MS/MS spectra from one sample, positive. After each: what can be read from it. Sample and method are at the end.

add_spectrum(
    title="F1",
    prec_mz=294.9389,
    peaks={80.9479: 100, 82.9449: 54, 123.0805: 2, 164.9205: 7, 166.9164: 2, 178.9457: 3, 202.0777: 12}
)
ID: Likely inorganic or metal-containing ion. Eluted at 44 s.

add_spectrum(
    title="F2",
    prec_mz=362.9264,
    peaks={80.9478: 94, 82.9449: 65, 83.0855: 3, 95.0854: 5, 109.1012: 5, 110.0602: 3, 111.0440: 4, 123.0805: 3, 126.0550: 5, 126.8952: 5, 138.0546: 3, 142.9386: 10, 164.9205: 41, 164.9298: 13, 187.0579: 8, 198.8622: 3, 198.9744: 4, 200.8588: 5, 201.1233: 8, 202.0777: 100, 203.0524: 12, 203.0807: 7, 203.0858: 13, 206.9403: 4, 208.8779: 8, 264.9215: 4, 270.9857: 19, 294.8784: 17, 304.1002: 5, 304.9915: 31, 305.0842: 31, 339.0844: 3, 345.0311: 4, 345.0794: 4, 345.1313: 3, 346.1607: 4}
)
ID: Fragments with one fitting formula: 126.0550 C6H8NO2+, 95.0854 C7H11+. No confident formula. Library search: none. Eluted at 45 s.

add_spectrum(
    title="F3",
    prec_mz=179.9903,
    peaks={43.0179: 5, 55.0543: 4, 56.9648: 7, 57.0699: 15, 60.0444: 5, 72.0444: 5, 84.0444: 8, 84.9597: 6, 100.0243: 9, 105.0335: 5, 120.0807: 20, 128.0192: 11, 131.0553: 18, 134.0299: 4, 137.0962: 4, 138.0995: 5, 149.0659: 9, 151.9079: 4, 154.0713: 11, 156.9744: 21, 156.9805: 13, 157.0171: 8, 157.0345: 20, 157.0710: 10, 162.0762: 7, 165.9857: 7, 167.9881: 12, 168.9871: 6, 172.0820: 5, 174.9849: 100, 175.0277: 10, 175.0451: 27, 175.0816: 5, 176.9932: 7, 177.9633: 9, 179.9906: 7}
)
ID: No confident formula. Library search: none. Eluted at 39 s.

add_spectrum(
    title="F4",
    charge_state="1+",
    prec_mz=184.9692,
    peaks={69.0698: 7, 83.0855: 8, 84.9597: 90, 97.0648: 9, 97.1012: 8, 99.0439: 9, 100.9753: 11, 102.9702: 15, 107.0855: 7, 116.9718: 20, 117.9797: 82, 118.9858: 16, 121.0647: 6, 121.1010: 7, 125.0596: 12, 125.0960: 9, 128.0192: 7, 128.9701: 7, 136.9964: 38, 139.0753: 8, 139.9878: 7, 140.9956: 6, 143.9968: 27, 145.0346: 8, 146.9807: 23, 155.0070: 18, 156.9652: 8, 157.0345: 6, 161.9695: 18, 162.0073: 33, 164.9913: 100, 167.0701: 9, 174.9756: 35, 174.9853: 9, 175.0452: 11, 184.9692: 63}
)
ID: No confident formula. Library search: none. Eluted at 39 s.

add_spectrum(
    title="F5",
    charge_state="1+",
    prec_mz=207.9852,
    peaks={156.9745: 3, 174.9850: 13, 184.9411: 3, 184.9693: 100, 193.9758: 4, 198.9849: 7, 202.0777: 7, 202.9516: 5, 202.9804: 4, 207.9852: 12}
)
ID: Likely inorganic or metal-containing ion. Eluted at 39 s.

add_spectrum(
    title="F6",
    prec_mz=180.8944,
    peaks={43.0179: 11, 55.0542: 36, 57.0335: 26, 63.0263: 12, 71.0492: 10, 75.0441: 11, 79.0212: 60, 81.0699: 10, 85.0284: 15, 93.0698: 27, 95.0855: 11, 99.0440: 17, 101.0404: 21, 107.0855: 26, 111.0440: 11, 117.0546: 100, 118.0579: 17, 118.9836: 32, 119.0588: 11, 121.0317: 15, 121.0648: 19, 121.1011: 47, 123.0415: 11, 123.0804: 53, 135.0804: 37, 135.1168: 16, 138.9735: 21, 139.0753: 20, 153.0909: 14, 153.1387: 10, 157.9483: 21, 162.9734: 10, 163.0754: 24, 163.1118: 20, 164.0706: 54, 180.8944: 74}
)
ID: No confident formula. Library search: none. Eluted at 46 s.

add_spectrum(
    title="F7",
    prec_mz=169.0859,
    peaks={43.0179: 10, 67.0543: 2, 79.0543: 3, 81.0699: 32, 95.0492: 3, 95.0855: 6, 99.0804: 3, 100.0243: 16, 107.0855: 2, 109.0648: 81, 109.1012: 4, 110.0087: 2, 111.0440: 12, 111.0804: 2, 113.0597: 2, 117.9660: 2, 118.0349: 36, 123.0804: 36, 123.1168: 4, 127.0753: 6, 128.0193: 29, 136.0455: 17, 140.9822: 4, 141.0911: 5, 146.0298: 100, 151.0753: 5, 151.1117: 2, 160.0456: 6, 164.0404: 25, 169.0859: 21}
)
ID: Ion formula C9H13O3+; adduct and structure open. Much of the strong signal is not assigned to this ion. Eluted at 38 s.

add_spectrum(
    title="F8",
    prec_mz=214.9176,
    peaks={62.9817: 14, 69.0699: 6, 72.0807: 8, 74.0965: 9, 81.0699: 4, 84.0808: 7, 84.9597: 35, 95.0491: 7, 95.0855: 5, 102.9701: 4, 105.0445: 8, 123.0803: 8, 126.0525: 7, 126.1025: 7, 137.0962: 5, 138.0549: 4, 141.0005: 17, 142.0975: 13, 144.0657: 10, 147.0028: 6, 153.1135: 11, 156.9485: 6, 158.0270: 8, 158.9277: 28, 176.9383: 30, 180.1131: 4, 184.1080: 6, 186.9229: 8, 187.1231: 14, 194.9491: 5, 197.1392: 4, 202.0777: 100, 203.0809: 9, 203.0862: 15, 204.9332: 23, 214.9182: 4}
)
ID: Likely inorganic or metal-containing ion. This scan alone may not settle the call. Eluted at 43 s.

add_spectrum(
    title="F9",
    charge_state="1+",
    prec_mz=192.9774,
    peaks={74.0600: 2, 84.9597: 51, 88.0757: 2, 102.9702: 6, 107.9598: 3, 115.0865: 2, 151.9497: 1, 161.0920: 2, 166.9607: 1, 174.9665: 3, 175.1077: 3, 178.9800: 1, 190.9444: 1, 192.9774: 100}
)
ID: Likely calcium adduct ion: CaC3H4N3O3Na+. Eluted at 41 s.

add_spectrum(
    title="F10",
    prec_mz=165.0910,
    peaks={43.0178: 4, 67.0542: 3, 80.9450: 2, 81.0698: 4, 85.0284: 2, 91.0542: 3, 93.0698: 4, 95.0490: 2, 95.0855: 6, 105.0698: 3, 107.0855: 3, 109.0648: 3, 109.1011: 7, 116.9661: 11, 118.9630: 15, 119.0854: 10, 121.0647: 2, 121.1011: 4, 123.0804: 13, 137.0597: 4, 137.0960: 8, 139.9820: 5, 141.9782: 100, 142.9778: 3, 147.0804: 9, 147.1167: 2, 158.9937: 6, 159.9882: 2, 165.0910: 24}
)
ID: Ion formula C10H13O2+; adduct and structure open. Much of the strong signal is not assigned to this ion. Eluted at 19 s.

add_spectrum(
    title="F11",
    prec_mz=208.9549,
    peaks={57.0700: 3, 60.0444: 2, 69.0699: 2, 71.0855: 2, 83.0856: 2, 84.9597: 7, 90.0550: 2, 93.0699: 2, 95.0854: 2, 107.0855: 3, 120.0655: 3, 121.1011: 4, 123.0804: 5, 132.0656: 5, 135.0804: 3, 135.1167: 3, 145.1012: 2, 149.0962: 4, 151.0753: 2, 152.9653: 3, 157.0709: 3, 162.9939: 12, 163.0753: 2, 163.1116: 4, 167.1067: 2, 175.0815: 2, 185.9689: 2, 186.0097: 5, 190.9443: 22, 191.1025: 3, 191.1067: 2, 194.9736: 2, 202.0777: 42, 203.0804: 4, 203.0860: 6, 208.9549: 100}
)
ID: Losses from the precursor: H2O to 190.9443. No confident formula. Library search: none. Eluted at 40 s.

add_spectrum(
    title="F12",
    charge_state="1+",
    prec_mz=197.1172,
    peaks={57.0335: (8, "C3H5O+"), 57.0699: (10, "C4H9+"), 67.0542: (11, "C5H7+"), 69.0699: (8, "C5H9+"), 70.0651: 8, 72.0807: 10, 81.0698: (23, "C6H9+"), 83.0856: (9, "C6H11+"), 91.0542: (9, "C7H7+"), 93.0698: (16, "C7H9+"), 95.0491: (11, "C6H7O+"), 95.0855: (39, "C7H11+"), 97.0648: (17, "C6H9O+"), 105.0698: (11, "C8H9+ loss of C3H8O3"), 107.0855: (27, "C8H11+ loss of C3H6O3"), 109.0648: (21, "C7H9O+ loss of C4H8O2"), 109.1011: (34, "C8H13+ loss of C3H4O3"), 111.0804: (8, "C7H11O+ loss of C4H6O2"), 113.0597: (9, "C6H9O2+ loss of C5H8O"), 119.0855: (17, "C9H11+ loss of C2H6O3"), 121.0647: (7, "C8H9O+ loss of C3H8O2"), 121.1011: 10, 123.0804: 43, 123.1168: (9, "C9H15+ loss of C2H2O3"), 133.1011: (38, "C10H13+ loss of CH2O2 + H2O"), 134.9036: 9, 135.1168: (30, "C10H15+ loss of CH2O3"), 137.0596: (22, "C8H9O2+ loss of C3H8O"), 137.0960: 53, 139.0753: (22, "C8H11O2+ loss of C3H6O"), 151.0753: (20, "C9H11O2+ loss of C2H6O"), 151.1117: (19, "C10H15O+ loss of CH2O2"), 161.0960: (23, "C11H13O+ loss of 2 H2O"), 165.0909: (9, "C10H13O2+ loss of CH4O"), 179.1066: (99, "C11H15O2+ loss of H2O"), 197.1172: (100, "C11H17O3+ precursor")}
)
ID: Likely formula C11H16O3 ([M+H]+, ion C11H17O3+). Eluted at 19 s.
Structure candidates for C11H16O3 [M+H]+, most likely first: Loliolide, CC1(C)CC(O)CC2(C)OC(=O)C=C12: 0.29; not listed: 0.71

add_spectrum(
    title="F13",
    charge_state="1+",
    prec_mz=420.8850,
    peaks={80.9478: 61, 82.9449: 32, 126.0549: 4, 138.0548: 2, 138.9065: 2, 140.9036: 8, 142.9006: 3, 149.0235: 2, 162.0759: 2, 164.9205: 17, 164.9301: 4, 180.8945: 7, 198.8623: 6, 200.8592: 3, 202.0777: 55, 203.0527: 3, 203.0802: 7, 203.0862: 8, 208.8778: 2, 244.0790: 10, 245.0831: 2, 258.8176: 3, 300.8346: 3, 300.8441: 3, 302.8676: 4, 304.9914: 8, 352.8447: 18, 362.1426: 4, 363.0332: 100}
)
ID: Likely inorganic or metal-containing ion. Eluted at 44 s.

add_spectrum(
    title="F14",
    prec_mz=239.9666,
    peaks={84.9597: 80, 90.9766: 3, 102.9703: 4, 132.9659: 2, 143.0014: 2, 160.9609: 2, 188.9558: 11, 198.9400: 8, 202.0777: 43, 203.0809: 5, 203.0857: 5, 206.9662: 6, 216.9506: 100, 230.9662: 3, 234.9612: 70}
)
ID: Likely inorganic or metal-containing ion. Eluted at 42 s.

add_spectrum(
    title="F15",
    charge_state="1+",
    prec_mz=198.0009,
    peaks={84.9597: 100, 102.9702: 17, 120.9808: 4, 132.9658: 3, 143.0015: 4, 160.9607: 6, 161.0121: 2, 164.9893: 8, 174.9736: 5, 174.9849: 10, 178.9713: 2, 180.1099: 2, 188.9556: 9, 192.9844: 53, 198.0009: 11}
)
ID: Likely inorganic or metal-containing ion. Eluted at 39 s.

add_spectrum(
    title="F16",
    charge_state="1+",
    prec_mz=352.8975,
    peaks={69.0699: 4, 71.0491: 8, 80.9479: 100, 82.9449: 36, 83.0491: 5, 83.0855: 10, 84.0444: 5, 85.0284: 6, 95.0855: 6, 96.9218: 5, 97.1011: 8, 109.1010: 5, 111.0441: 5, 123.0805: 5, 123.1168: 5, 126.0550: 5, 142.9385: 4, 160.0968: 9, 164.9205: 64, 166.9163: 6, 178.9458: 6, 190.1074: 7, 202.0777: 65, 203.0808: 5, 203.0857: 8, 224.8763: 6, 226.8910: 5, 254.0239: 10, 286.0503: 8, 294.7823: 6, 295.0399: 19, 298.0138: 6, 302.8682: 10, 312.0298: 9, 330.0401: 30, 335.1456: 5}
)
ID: Fragments with one fitting formula: 126.0550 C6H8NO2+, 123.1168 C9H15+, 97.1011 C7H13+, 95.0855 C7H11+, 85.0284 C4H5O2+, 83.0855 C6H11+, 71.0491 C4H7O+. No confident formula. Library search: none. Eluted at 45 s.

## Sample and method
Acquired on: Orbitrap Exploris 120
Preparation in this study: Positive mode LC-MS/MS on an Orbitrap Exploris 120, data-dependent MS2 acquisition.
Sample metadata: material: marine dissolved organic matter; method: positive mode, MS2, Orbitrap Exploris 120
Study: DOM Interlab LCMS Study - Lab 19
MassIVE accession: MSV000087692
